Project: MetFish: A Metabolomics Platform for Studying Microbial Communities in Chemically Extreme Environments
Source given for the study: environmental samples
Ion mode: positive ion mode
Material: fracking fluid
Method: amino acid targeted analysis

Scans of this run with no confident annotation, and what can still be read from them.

spec = Spectrum(spectrum_id="F1", charge="1+", precursor_mz=276.1806, rt_seconds=980, peakList=[(57.0344,21,"C3H5O+"),(57.0708,23,"C4H9+"),(69.0707,20,"C5H9+"),(72.0452,25),(83.0864,20,"C6H11+"),(88.0223,62),(95.0862,27,"C7H11+"),(97.0654,20,"C6H9O+"),(99.0811,96,"C6H11O+"),(105.0341,20,"C7H5O+"),(107.0861,25,"C8H11+"),(109.0652,21,"C7H9O+"),(109.1017,29,"C8H13+"),(111.0812,18,"C7H11O+"),(113.0602,56,"C6H9O2+"),(121.1016,34,"C9H13+"),(123.0810,61,"C8H11O+"),(127.0758,60,"C7H11O2+"),(133.0499,18,"C5H9O4+"),(139.0758,17,"C8H11O2+"),(157.0500,100),(171.1036,19),(202.0690,40),(208.8832,38),(225.0439,21),(226.8940,40),(253.8814,24),(261.1187,47)])
Annotation: Best ion formula, uncertain: C13H26NO5+.

spec = Spectrum(spectrum_id="F2", precursor_mz=322.1309, rt_seconds=980, peakList=[(70.0660,9,"C4H8N+"),(72.0452,4),(99.0448,6,"C5H7O2+"),(111.0811,4),(131.0496,5,"C9H7O+"),(146.0968,7,"C10H12N+"),(157.0890,31,"C11H11N+•"),(170.0968,62),(171.1046,58),(172.0761,53,"C11H10NO+"),(172.1076,9),(174.0918,51),(175.0955,8),(186.0918,100,"C12H12NO+"),(187.0952,15),(202.0867,10,"C12H12NO2+"),(203.0931,5,"C10H11N4O+"),(234.0587,24),(235.0627,5),(252.0693,8),(260.0746,6),(261.0778,3),(263.0864,3),(277.1017,4),(278.1084,7),(306.1036,6),(308.0831,19),(322.1312,41,"C17H16N5O2+ (precursor)")])
Annotation: Best ion formula, uncertain: C17H16N5O2+.

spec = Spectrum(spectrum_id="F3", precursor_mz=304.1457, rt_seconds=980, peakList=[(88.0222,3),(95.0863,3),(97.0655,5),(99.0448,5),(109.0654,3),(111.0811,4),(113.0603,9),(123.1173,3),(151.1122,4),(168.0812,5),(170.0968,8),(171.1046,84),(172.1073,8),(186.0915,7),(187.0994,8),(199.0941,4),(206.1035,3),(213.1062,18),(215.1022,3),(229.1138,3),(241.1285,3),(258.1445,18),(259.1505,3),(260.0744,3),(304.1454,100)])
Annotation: By mass alone: 99.0448 C5H7O2+, 97.0655 C6H9O+. Ranked ion formulas (unconfirmed): C17H23NO2P+ 0.13; C19H18N3O+ 0.08. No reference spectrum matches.

spec = Spectrum(spectrum_id="F4", precursor_mz=301.2855, rt_seconds=980, peakList=[(57.0715,16),(69.0715,4),(81.0715,4),(88.0223,11),(95.0862,9,"C7H11+"),(97.0655,29,"C6H9O+"),(99.0447,22,"C5H7O2+"),(99.0811,6,"C6H11O+"),(101.0604,7,"C5H9O2+"),(107.0862,5,"C8H11+"),(109.0654,6,"C7H9O+"),(109.1017,7,"C8H13+"),(111.0810,7,"C7H11O+"),(113.0603,12,"C6H9O2+"),(115.0759,7,"C6H11O2+"),(121.1017,8,"C9H13+"),(123.0809,15,"C8H11O+"),(127.0758,4,"C7H11O2+"),(130.0654,5),(137.0965,5,"C9H13O+"),(156.1386,15,"C9H18NO+"),(157.0864,5),(171.1042,4),(174.0918,5),(240.2327,100,"C15H30NO+"),(241.2359,12),(260.0746,6),(283.1231,6)])
Annotation: C17H37N2O2+; most likely C17H36N2O2 as [M+H]+. No structure assigned.
Candidates, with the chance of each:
- lauramidopropyl dimethylamine oxide, CCCCCCCCCCCC(=O)NCCC[N+](C)(C)[O-] as [M+H]+ 0.38
- 3-(dodecanoylamino)propyl-hydroxy-dimethylazanium, CCCCCCCCCCCC(=O)NCCC[N+](C)(C)O as [M]+ 0.04
- other 0.58

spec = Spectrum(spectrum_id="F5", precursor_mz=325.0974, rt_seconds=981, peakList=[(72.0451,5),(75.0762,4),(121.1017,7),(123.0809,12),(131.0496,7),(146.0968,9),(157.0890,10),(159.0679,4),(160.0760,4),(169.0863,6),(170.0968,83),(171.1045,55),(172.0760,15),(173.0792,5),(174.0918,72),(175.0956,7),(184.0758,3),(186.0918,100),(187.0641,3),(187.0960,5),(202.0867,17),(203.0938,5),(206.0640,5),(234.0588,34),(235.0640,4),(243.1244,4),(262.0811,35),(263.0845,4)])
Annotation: Reads as calcium adduct ion (CaC15H20NO3Na+).

spec = Spectrum(spectrum_id="F6", charge="1+", precursor_mz=265.1007, rt_seconds=981, peakList=[(88.0213,3),(123.0809,3),(157.0890,13,"C11H11N+•"),(170.0969,5),(171.1046,17),(172.0761,20,"C11H10NO+"),(172.1090,4),(173.1078,4,"C11H13N2+"),(174.0917,4),(177.1278,4,"C12H17O+"),(186.0918,11,"C12H12NO+"),(187.0971,4),(203.0761,4),(241.9240,4),(250.0775,86,"C12H14N2O2S+•"),(251.0815,10),(265.1010,100,"C13H17N2O2S+ (precursor)")])
Annotation: [M+H]+ of C13H16N2O2S; best candidate, uncertain: 5-(dimethylamino)-N-methylnaphthalene-1-sulfonamide, CNS(=O)(=O)c1cccc2c(N(C)C)cccc12.
Candidates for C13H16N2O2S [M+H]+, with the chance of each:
- 5-(dimethylamino)-N-methylnaphthalene-1-sulfonamide, CNS(=O)(=O)c1cccc2c(N(C)C)cccc12 0.62
- other 0.38

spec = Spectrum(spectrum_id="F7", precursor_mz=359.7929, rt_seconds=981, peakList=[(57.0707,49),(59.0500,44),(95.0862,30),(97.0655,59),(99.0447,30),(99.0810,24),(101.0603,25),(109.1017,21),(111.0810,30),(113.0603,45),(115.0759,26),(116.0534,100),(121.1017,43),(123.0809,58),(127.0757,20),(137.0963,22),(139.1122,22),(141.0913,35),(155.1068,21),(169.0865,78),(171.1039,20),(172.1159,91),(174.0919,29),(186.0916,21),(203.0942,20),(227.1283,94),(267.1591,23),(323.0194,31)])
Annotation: By mass alone: 139.1122 C9H15O+, 127.0757 C7H11O2+, 123.0809 C8H11O+, 121.1017 C9H13+, 115.0759 C6H11O2+, 113.0603 C6H9O2+, 111.0810 C7H11O+, 109.1017 C8H13+, 101.0603 C5H9O2+, 99.0810 C6H11O+, 99.0447 C5H7O2+, 97.0655 C6H9O+, 95.0862 C7H11+, 59.0500 C3H7O+, 57.0707 C4H9+. No formula scored well. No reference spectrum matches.

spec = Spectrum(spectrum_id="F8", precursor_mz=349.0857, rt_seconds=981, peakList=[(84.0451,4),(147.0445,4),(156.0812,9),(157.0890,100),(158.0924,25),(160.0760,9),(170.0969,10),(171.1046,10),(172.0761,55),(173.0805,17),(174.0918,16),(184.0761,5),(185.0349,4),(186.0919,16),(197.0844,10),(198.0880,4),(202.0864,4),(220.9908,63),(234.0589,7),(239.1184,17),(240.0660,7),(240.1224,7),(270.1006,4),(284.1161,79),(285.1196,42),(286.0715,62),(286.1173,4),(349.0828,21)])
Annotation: Ranked ion formulas (unconfirmed): C16H17N2O5S+ 0.59. The first would be C16H16N2O5S as [M+H]+. Under C16H17N2O5S+: fragment formulas: 286.0715 C15H12NO5+, 240.0660 C14H10NO3+, 239.1184 C15H15N2O+, 234.0589 C12H12NO2S+, 202.0864 C12H12NO2+, 186.0919 C12H12NO+, 184.0761 C12H10NO+, 172.0761 C11H10NO+, 160.0760 C10H10NO+, 156.0812 C11H10N+, 147.0445 C9H7O2+, 84.0451 C4H6NO+. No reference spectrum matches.

spec = Spectrum(spectrum_id="F9", precursor_mz=279.1595, rt_seconds=982, peakList=[(57.0708,14,"C4H9+"),(69.0707,4),(81.0706,4),(88.0223,13),(95.0862,5,"C7H11+"),(97.0656,4),(109.1019,4,"C8H13+"),(121.1016,6,"C9H13+"),(123.0809,13,"C8H11O+"),(149.0237,100,"C8H5O3+"),(150.0270,5),(158.0607,17),(161.0125,7),(163.1116,4),(171.0144,5),(171.1045,4),(172.0759,5),(179.0230,4),(186.0918,6),(199.0869,11),(201.1274,4),(217.0740,9),(236.0618,12),(238.9150,4),(243.1380,4),(251.0854,26),(256.9265,22),(279.1593,11,"C16H23O4+ (precursor)")])
Annotation: [M+H]+ of C16H22O4; a weak lead is Dibutyl phthalate, CCCCOC(=O)c1ccccc1C(=O)OCCCC or something close to it. Likely class: Benzene and substituted derivatives.
Candidates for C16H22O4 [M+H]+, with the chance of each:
- Dibutyl phthalate, CCCCOC(=O)c1ccccc1C(=O)OCCCC 0.12
- Diisobutyl phthalate, CC(C)COC(=O)c1ccccc1C(=O)OCC(C)C 0.05
- Butyl isobutyl phthalate, CCCCOC(=O)c1ccccc1C(=O)OCC(C)C 0.03
- Octyl hydrogen phthalate, CCCCCCCCOC(=O)c1ccccc1C(=O)O 0.03
- other 0.77

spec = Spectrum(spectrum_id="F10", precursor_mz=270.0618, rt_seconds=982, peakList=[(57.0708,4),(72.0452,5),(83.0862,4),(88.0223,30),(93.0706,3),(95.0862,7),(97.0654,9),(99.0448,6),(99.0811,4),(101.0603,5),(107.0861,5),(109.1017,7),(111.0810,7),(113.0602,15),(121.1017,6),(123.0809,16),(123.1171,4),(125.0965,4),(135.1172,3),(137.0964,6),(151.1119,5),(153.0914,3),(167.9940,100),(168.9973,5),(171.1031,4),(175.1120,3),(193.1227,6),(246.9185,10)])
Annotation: Ranked ion formulas (unconfirmed): C12H16NO2S2+ 0.68. The first would be C12H15NO2S2 as [M+H]+. Under C12H16NO2S2+: fragments: 167.9940 C7H6NS2+, 151.1119 C10H15O+, 137.0964 C9H13O+, 123.1171 C9H15+, 123.0809 C8H11O+, 121.1017 C9H13+, 113.0602 C6H9O2+, 111.0810 C7H11O+, 109.1017 C8H13+, 107.0861 C8H11+, 101.0603 C5H9O2+, 99.0811 C6H11O+, 99.0448 C5H7O2+, 97.0654 C6H9O+, 95.0862 C7H11+, 88.0223 C3H6NS+, 83.0862 C6H11+, 72.0452 C3H6NO+. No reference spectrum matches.

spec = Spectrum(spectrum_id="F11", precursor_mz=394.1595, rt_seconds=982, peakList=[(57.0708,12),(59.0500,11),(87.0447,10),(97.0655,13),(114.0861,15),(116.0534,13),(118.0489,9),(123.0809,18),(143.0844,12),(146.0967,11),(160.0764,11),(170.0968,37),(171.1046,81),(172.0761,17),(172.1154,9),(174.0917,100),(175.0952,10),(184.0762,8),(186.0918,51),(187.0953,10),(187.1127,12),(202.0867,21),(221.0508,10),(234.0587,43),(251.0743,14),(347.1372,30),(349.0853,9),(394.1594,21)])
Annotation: By mass alone: 146.0967 C10H12N+, 123.0809 C8H11O+, 97.0655 C6H9O+, 87.0447 C4H7O2+, 59.0500 C3H7O+, 57.0708 C4H9+. Ranked ion formulas (unconfirmed): C22H24N3O2S+ 0.23. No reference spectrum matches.

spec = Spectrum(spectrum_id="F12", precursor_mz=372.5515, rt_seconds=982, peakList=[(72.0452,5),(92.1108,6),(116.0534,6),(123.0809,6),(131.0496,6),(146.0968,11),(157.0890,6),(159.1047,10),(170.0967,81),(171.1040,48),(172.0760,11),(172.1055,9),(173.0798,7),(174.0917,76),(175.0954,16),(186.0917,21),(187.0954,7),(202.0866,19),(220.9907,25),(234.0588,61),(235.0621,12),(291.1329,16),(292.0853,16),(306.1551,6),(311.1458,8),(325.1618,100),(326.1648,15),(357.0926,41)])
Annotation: By mass alone: 146.0968 C10H12N+, 123.0809 C8H11O+, 72.0452 C3H6NO+. No formula scored well. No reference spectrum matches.

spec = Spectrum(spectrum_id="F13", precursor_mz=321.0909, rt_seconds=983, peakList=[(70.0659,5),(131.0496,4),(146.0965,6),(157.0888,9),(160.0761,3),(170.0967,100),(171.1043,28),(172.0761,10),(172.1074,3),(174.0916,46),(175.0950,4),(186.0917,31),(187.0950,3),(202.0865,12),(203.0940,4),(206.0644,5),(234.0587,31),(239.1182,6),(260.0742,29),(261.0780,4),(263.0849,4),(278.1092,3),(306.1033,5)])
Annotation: Reads as calcium adduct ion (CaC9H21N4O4S+).

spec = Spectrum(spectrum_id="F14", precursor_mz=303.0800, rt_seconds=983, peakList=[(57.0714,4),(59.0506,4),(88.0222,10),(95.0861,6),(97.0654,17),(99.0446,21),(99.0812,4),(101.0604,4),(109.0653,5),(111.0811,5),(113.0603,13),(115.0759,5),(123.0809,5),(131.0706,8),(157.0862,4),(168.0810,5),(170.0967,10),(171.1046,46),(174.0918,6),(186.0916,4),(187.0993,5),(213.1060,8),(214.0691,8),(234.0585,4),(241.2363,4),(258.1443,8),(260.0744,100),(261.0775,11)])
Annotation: Neutral losses: HNCO to 260.0744. Ranked ion formulas (unconfirmed): C15H15N2O3S+ 0.77. The first would be C15H14N2O3S as [M+H]+. Under C15H15N2O3S+: fragment formulas: 260.0744 C14H14NO2S+, 234.0585 C12H12NO2S+, 214.0691 C13H12NS+, 186.0916 C12H12NO+, 168.0810 C12H10N+, 123.0809 C8H11O+, 113.0603 C6H9O2+, 111.0811 C7H11O+, 109.0653 C7H9O+, 99.0446 C5H7O2+, 97.0654 C6H9O+, 95.0861 C7H11+, 88.0222 C3H6NS+. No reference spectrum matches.

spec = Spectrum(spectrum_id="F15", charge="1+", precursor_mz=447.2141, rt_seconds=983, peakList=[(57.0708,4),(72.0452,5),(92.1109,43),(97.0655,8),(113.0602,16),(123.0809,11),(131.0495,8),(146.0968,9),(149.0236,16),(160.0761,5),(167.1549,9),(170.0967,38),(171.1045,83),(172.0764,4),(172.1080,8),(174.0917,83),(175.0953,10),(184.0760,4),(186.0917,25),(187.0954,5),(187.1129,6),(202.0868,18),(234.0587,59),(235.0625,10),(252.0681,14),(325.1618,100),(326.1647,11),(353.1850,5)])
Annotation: By mass alone: 167.1549 C10H19N2+, 146.0968 C10H12N+, 123.0809 C8H11O+, 113.0602 C6H9O2+, 97.0655 C6H9O+, 72.0452 C3H6NO+. No formula scored well. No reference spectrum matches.

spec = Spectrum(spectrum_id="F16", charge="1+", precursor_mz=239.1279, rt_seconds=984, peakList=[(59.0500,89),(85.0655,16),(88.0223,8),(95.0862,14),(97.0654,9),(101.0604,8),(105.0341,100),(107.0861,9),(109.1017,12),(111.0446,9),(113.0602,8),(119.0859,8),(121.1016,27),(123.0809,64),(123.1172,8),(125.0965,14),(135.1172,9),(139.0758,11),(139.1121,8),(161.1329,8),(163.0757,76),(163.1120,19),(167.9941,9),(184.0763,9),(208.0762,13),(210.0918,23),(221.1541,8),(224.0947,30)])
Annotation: Ranked ion formulas (unconfirmed): C13H19O4+ 0.64. The first would be C13H18O4 as [M+H]+. Under C13H19O4+: assigned ions: 163.1120 C11H15O+, 163.0757 C10H11O2+, 161.1329 C12H17+, 139.1121 C9H15O+, 139.0758 C8H11O2+, 135.1172 C10H15+, 125.0965 C8H13O+, 123.1172 C9H15+, 123.0809 C8H11O+, 121.1016 C9H13+, 119.0859 C9H11+, 113.0602 C6H9O2+, 111.0446 C6H7O2+, 109.1017 C8H13+, 107.0861 C8H11+, 105.0341 C7H5O+, 101.0604 C5H9O2+, 97.0654 C6H9O+, 95.0862 C7H11+, 85.0655 C5H9O+, 59.0500 C3H7O+. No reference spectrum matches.

spec = Spectrum(spectrum_id="F17", precursor_mz=237.1488, rt_seconds=984, peakList=[(69.0706,21,"C5H9+"),(83.0862,23,"C6H11+"),(95.0862,37,"C7H11+"),(97.1018,23,"C7H13+"),(107.0861,38,"C8H11+"),(109.1017,65,"C8H13+"),(113.0602,32,"C6H9O2+"),(115.0758,22,"C6H11O2+"),(119.0861,29,"C9H11+"),(121.1017,51,"C9H13+"),(123.0809,51,"C8H11O+"),(123.1173,33,"C9H15+"),(135.1172,30,"C10H15+"),(137.0965,40,"C9H13O+"),(157.0757,41),(157.0884,35),(159.1172,41,"C12H15+"),(161.0123,62),(161.1328,25,"C12H17+"),(163.1485,85,"C12H19+"),(167.9940,32),(177.1277,48,"C12H17O+"),(179.0229,31),(179.1069,100,"C11H15O2+"),(210.0217,23),(213.9230,21),(219.1746,39),(222.0462,45)])
Annotation: C14H21O3+; most likely C14H20O3 as [M+H]+. No structure assigned.
Candidates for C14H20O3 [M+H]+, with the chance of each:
- CC(=O)C=C(C)C12OOC(C=C1C)CC2(C)C 0.15
- other 0.85

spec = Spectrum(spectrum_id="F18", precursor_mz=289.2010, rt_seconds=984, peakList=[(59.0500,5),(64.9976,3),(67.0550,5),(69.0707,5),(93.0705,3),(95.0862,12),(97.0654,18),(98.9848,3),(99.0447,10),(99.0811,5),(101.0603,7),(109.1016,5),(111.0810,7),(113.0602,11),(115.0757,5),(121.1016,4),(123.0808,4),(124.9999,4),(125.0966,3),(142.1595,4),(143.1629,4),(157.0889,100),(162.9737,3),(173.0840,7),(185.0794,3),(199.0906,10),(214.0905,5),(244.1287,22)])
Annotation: By mass alone: 115.0757 C6H11O2+, 113.0602 C6H9O2+, 111.0810 C7H11O+, 109.1016 C8H13+, 101.0603 C5H9O2+, 99.0811 C6H11O+, 99.0447 C5H7O2+, 97.0654 C6H9O+, 95.0862 C7H11+, 59.0500 C3H7O+. No formula scored well. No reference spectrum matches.

spec = Spectrum(spectrum_id="F19", precursor_mz=239.1646, rt_seconds=984, peakList=[(59.0500,89,"C3H7O+"),(85.0655,12,"C5H9O+"),(95.0862,12,"C7H11+"),(105.0340,79,"C7H5O+"),(107.0860,7,"C8H11+"),(109.1017,10,"C8H13+"),(113.0602,8,"C6H9O2+"),(119.0860,7,"C9H11+"),(121.1016,23,"C9H13+"),(123.0809,54,"C8H11O+"),(123.1172,8,"C9H15+"),(125.0965,15,"C8H13O+"),(135.1171,9,"C10H15+"),(137.0963,7,"C9H13O+"),(139.0758,10,"C8H11O2+"),(139.1121,9,"C9H15O+"),(143.1070,7,"C8H15O2+"),(161.1327,7,"C12H17+"),(163.0757,100),(163.1120,15,"C11H15O+"),(164.0792,8),(181.0865,8,"C10H13O3+"),(181.1228,7,"C11H17O2+"),(203.1437,7,"C14H19O+"),(210.0919,11),(221.1541,8,"C14H21O2+"),(224.0947,16),(239.1633,11,"C14H23O3+ (precursor)")])
Annotation: Best ion formula, uncertain: C14H23O3+.
Candidates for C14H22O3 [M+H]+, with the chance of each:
- 2-[(3S,4R)-4-methyl-2-oxo-3-(3-oxobutyl)cyclohexyl]propanal, CC(=O)CCC1C(=O)C(C(C)C=O)CCC1C 0.10
- 2,6-dimethyl-2,6-bis(2-oxopropyl)cyclohexan-1-one, CC(=O)CC1(C)CCCC(C)(CC(C)=O)C1=O 0.06
- other 0.84
